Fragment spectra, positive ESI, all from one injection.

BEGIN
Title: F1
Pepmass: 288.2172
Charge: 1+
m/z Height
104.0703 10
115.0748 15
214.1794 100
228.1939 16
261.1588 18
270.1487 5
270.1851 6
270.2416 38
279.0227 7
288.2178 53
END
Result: Ion formula probably C15H30NO4+. Estimated probability 0.68. Observed at 5.2 min.
Assigned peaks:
m/z 104.0703 C4H10NO2+
m/z 115.0748 C6H11O2+
m/z 214.1794 C12H24NO2+ (loss of C3H6O2)
m/z 228.1939 C13H26NO2+ (loss of C2H4O2)
m/z 288.2178 C15H30NO4+ precursor

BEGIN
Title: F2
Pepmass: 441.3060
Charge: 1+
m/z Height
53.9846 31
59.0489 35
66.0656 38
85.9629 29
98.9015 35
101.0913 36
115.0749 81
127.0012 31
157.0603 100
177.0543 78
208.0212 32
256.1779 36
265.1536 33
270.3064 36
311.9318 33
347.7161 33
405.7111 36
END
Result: The ion is C21H45O9+. A better scan would help confirm this. Observed at 5.4 min.

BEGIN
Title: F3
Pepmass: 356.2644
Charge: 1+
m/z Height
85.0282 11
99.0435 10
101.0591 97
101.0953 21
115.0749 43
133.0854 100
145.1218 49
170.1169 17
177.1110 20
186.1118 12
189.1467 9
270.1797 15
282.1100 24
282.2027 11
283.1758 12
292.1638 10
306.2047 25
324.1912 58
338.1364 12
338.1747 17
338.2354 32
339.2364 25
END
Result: [M+NH4]+ of C16H34O7; best candidate, uncertain: CCCCOCCOCCOCCOCCOCCOCCO. Class: Organooxygen compounds. A better scan would help confirm this. Estimated probability 0.65. Observed at 5.5 min.
Assigned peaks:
m/z 85.0282 C4H5O2+
m/z 99.0435 C5H7O2+
m/z 101.0591 C5H9O2+
m/z 101.0953 C6H13O+
m/z 115.0749 C6H11O2+
m/z 133.0854 C6H13O3+
m/z 145.1218 C8H17O2+
m/z 170.1169 C9H16NO2+
m/z 177.1110 C8H17O4+
m/z 186.1118 C9H16NO3+
m/z 189.1467 C10H21O3+
m/z 339.2364 C16H35O7+ (loss of NH3)
Structure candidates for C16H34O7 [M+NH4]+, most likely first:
CCCCOCCOCCOCCOCCOCCOCCO 0.65
CC(C)COCCOCCOCCOCCOCCOCCO 0.03
none of these 0.32

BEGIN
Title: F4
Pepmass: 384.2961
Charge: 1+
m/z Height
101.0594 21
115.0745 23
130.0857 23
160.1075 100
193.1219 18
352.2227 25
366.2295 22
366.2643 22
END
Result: Fragments with one fitting formula: 160.1075 C6H14N3O2+, 130.0857 C6H12NO2+, 115.0745 C6H11O2+, 101.0594 C5H9O2+. Observed at 5.7 min.

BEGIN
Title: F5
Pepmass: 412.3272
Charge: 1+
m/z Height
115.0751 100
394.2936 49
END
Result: Likely formula C20H42O7 ([M+NH4]+, ion C20H46NO7+). Class: Organooxygen compounds. A better scan would help confirm this. Estimated probability 0.90. Observed at 5.7 min.
Assigned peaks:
m/z 115.0751 C6H11O2+
Structure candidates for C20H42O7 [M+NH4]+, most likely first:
CCOC(C)COC(C)COC(C)COC(C)COC(C)COC(C)CO 0.35
CCOCC(C)OCC(C)OCC(C)OCC(C)OCC(C)OCC(C)O 0.22
none of these 0.43

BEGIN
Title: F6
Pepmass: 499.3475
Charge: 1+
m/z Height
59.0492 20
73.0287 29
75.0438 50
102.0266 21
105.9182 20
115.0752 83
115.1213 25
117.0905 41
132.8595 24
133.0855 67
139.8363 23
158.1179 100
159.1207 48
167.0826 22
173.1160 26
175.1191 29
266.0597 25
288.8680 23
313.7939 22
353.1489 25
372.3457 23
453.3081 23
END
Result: The ion is C24H51O10+. A better scan would help confirm this. Observed at 5.8 min.

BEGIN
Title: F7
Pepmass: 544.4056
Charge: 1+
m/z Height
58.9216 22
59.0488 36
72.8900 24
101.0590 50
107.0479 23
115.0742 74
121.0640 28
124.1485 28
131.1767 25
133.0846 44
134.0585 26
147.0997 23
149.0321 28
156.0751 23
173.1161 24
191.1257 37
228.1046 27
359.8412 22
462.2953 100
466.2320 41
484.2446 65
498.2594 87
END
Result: Ion formula probably C26H58NO10+. A better scan would help confirm this. Observed at 5.8 min.

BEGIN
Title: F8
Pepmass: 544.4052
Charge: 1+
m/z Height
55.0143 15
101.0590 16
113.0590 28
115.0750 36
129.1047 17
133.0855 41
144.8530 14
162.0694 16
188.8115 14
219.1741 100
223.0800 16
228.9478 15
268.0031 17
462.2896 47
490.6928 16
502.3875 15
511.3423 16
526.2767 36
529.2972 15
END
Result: Ion formula probably C26H58NO10+. A better scan would help confirm this. Observed at 5.9 min.

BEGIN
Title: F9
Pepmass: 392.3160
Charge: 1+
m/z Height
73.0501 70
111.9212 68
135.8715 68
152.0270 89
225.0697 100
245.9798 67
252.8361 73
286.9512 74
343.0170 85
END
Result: The ion is C24H42NO3+. A better scan would help confirm this. Observed at 6.0 min.

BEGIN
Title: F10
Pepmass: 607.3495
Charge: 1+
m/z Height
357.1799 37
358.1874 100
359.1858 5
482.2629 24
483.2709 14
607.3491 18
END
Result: Ion formula probably C34H47N4O6+. Estimated probability 0.69. Observed at 6.0 min.
Assigned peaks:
m/z 357.1799 C20H25N2O4+
m/z 358.1874 C20H26N2O4+•
m/z 482.2629 C27H36N3O5+
m/z 483.2709 C29H39O6+
m/z 607.3491 C34H47N4O6+ precursor
Structure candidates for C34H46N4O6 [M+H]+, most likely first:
CCC1=C(C)C(Cc2[nH]c(C=C3N=C(CC4NC(=O)C(C)C4CC)C(C)=C3CCC(=O)O)c(CCC(=O)OC)c2C)NC1=O (in silico) 0.14
CCC1=C(C)C(Cc2[nH]c(C=C3N=C(CC4NC(=O)C(C)C4CC)C(C)=C3CCC(=O)OC)c(CCC(=O)O)c2C)NC1=O (in silico) 0.03
none of these 0.83

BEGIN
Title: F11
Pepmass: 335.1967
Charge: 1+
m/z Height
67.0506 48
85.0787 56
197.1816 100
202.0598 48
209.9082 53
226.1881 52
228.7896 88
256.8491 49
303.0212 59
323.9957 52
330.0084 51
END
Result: The ion is C18H27N2O4+. A better scan would help confirm this. Observed at 6.3 min.

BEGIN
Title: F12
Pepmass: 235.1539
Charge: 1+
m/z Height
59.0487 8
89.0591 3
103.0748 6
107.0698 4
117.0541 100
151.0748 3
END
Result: Tentatively methyl 2-[2-(2-butoxyethoxy)ethoxy]acetate, CCCCOCCOCCOCC(=O)OC or a related isomer (C11H22O5, [M+H]+). Estimated probability 0.51. Observed at 6.3 min.
Assigned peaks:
m/z 59.0487 C3H7O+
m/z 103.0748 C5H11O2+
m/z 117.0541 C5H9O3+
Structure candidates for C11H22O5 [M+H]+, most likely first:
methyl 2-[2-(2-butoxyethoxy)ethoxy]acetate, CCCCOCCOCCOCC(=O)OC 0.38
none of these 0.62

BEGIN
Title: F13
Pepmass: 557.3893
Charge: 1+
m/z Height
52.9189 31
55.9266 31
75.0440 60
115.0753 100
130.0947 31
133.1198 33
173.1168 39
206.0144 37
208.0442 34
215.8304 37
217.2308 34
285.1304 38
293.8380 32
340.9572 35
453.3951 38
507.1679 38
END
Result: The ion is C27H57O11+. A better scan would help confirm this. Observed at 6.4 min.

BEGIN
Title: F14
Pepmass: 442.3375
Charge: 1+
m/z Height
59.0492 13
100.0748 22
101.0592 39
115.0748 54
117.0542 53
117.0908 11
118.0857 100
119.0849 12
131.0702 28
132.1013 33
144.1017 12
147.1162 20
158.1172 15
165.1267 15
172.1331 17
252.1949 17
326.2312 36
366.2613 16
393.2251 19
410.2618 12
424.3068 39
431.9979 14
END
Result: The ion is C21H48NO8+. Class: Organooxygen compounds. A better scan would help confirm this. Estimated probability 0.97. Observed at 6.4 min.
Assigned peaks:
m/z 59.0492 C3H7O+
m/z 101.0592 C5H9O2+
m/z 115.0748 C6H11O2+
m/z 117.0542 C5H9O3+
m/z 117.0908 C6H13O2+
m/z 119.0849 C9H11+
m/z 131.0702 C6H11O3+
m/z 147.1162 C11H15+
m/z 158.1172 C8H16NO2+
m/z 165.1267 C11H17O+
m/z 172.1331 C9H18NO2+
m/z 326.2312 C18H32NO4+

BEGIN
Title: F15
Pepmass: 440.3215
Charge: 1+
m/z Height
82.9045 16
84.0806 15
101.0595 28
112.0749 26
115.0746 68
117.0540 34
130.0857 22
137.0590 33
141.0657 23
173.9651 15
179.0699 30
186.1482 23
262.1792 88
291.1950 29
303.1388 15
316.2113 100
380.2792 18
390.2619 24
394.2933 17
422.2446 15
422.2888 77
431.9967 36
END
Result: The ion is C21H46NO8+. A better scan would help confirm this. Observed at 6.7 min.

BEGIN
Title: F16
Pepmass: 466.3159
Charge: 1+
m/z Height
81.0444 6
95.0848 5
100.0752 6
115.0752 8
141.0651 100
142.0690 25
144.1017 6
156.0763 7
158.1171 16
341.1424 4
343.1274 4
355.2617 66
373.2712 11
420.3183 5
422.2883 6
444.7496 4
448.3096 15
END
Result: Ion formula probably C26H44NO6+. A better scan would help confirm this. Observed at 6.8 min.

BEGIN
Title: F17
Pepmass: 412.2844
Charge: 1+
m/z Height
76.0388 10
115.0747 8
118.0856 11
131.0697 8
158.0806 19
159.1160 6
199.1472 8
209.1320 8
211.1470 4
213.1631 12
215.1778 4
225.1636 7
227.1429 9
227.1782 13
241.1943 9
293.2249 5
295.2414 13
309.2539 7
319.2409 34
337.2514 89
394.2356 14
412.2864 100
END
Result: Losses from the precursor: C2H5NO2 to 337.2514. Ranked ion formulas (unconfirmed): C26H38NO3+ 0.85. Under C26H38NO3+: fragments: 337.2514 C24H33O+, 319.2409 C24H31+, 295.2414 C22H31+, 293.2249 C22H29+, 241.1943 C18H25+, 227.1782 C17H23+, 227.1429 C16H19O+, 225.1636 C17H21+, 215.1778 C16H23+, 213.1631 C16H21+, 211.1470 C16H19+, 209.1320 C16H17+, 199.1472 C15H19+, 159.1160 C12H15+, 158.0806 C7H12NO3+, 131.0697 C6H11O3+, 118.0856 C5H12NO2+, 115.0747 C6H11O2+, 76.0388 C2H6NO2+. Observed at 6.8 min.

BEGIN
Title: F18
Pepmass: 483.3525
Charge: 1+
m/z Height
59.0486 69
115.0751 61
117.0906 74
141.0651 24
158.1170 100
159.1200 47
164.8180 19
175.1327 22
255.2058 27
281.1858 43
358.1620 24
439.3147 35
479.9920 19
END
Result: Ion formula probably C24H51O9+. Observed at 7.1 min.

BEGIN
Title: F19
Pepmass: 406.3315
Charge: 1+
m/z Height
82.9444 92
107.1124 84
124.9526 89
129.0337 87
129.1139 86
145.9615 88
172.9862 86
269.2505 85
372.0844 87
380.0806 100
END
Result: Ion formula probably C25H44NO3+. Observed at 7.1 min.

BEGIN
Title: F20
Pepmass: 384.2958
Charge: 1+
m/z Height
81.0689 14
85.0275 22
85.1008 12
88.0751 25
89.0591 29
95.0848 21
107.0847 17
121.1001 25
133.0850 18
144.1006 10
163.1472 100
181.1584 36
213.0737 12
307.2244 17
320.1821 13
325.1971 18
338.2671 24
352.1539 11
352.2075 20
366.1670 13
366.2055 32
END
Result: The ion is C18H42NO7+. Class: Organooxygen compounds. A better scan would help confirm this. Estimated probability 0.97. Observed at 7.2 min.
Assigned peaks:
m/z 81.0689 C6H9+
m/z 85.0275 C4H5O2+
m/z 85.1008 C6H13+
m/z 89.0591 C4H9O2+
m/z 95.0848 C7H11+
m/z 107.0847 C8H11+
m/z 121.1001 C9H13+
m/z 133.0850 C6H13O3+
m/z 163.1472 C12H19+
m/z 181.1584 C12H21O+

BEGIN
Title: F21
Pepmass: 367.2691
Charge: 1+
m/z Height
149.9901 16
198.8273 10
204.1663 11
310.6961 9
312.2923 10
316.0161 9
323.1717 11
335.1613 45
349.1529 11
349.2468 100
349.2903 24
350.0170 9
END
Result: Ion formula probably C18H39O7+. A better scan would help confirm this. Observed at 7.2 min.

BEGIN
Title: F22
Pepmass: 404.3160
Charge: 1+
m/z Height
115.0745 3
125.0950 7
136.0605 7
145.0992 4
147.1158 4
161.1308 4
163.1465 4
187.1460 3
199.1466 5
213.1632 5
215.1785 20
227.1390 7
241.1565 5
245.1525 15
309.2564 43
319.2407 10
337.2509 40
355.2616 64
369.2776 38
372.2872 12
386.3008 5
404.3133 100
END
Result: Tentatively COC(=O)CCC(C)C1CCC2C3CCC4CC(N)CCC4(C)C3CC(=O)C12C or a related isomer (C25H41NO3, [M+H]+). Class: Steroids and steroid derivatives. Estimated probability 0.51. Observed at 7.3 min.
Assigned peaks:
m/z 115.0745 C6H11O2+
m/z 125.0950 C8H13O+
m/z 147.1158 C11H15+
m/z 161.1308 C12H17+
m/z 163.1465 C12H19+
m/z 199.1466 C15H19+
m/z 213.1632 C16H21+
m/z 215.1785 C16H23+
m/z 245.1525 C16H21O2+
m/z 309.2564 C23H33+ (loss of C2H9NO3)
m/z 319.2407 C24H31+ (loss of CH11NO3)
m/z 337.2509 C24H33O+ (loss of CH9NO2)
m/z 355.2616 C24H35O2+ (loss of CH7NO)
m/z 369.2776 C25H37O2+ (loss of H2O + NH3)
m/z 372.2872 C24H38NO2+ (loss of CH4O)
m/z 404.3133 C25H42NO3+ precursor
Structure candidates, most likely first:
COC(=O)CCC(C)C1CCC2C3CCC4CC(N)CCC4(C)C3CC(=O)C12C as [M+H]+ 0.32
COC(=O)CCC(C)C1CCC2C3CCC4CCCCC4(C)C3=CC(=O)C12C as [M+NH4]+ 0.09
none of these 0.59

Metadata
Source given for the study: environmental samples
Mass spectrometer: LTQ Orbitrap Elite
Material: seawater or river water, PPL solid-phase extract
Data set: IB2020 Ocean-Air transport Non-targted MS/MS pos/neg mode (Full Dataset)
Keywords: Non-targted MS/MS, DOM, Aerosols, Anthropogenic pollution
